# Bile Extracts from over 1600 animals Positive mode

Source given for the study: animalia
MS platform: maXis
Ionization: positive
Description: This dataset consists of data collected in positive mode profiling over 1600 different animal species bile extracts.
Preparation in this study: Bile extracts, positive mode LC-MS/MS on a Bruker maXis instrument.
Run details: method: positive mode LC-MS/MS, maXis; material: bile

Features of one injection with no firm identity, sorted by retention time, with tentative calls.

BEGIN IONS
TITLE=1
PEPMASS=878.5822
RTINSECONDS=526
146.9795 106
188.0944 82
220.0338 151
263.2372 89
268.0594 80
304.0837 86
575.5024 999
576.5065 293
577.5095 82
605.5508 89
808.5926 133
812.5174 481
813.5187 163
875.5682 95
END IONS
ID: Tentative composition C45H85NO13P+. This scan alone may not settle the call.
Assigned peaks: 605.5508 C39H73O4+; 575.5024 C37H67O4+; 304.0837 C15H14NO6+; 263.2372 C18H31O+

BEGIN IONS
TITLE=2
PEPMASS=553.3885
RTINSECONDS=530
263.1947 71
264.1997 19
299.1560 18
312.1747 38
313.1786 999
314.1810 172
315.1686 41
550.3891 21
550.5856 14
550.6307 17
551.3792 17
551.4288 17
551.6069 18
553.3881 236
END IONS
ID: Tentative composition C30H58NaO5S+.
Possible structures for C30H58O5S [M+Na]+ (probability): Didodecyl 3,3'-sulphinylbispropionate, CCCCCCCCCCCCOC(=O)CC[S+]([O-])CCC(=O)OCCCCCCCCCCCC, p=37%; other, p=63%
Assigned peaks: 553.3881 C30H58NaO5S+ (precursor); 313.1786 C15H30NaO3S+

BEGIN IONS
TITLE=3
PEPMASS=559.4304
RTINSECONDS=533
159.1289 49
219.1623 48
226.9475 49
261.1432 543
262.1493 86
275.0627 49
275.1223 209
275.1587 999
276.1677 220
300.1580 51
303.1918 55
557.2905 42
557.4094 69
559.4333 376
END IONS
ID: Tentative composition C33H60NaO5+.
Assigned peaks: 559.4333 C33H60NaO5+ (precursor); 303.1918 C17H28NaO3+; 275.1587 C15H24NaO3+; 275.1223 C14H20NaO4+; 261.1432 C14H22NaO3+

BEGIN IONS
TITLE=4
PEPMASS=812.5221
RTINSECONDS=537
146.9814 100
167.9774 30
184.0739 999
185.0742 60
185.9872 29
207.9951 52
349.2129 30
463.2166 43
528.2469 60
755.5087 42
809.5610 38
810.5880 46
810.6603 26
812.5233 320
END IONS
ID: Tentative composition C47H75NO8P+. This scan alone may not settle the call.
Assigned peaks: 812.5233 C47H75NO8P+ (precursor); 528.2469 C29H39NO6P+

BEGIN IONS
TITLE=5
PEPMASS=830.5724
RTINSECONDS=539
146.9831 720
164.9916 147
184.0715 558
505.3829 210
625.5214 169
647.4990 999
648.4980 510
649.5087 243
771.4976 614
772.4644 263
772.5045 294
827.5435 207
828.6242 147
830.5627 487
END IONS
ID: Likely the lipid PC 38:5 (C46H82NO8P, [M+Na]+).
Assigned peaks: 830.5627 C46H82NNaO8P+ (precursor); 771.4976 C43H73NaO8P+ loss of C3H9N; 164.9916 C2H7NaO5P+; 146.9831 C4H4O4P+

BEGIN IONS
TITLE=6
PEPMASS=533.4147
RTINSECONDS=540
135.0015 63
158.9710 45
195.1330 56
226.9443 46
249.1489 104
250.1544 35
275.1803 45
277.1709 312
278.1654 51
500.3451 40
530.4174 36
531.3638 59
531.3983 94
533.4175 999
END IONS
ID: Tentative composition C31H58NaO5+. This scan alone may not settle the call.

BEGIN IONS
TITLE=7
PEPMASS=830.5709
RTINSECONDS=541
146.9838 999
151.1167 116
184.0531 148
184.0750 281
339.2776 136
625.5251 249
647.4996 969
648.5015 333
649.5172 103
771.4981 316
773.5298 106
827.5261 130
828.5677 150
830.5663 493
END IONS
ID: Likely the lipid PC 38:5 (C46H82NO8P, [M+Na]+). This scan alone may not settle the call.
Assigned peaks: 830.5663 C46H82NNaO8P+ (precursor); 771.4981 C43H73NaO8P+ loss of C3H9N; 184.0750 C12H10NO+; 146.9838 C4H4O4P+

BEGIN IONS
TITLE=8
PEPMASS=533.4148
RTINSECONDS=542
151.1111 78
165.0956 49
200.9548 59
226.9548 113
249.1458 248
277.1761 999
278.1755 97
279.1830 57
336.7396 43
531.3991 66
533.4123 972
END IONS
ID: Tentative composition C31H58NaO5+. This scan alone may not settle the call.
Assigned peaks: 533.4123 C31H58NaO5+ (precursor); 277.1761 C15H26NaO3+; 151.1111 C10H15O+
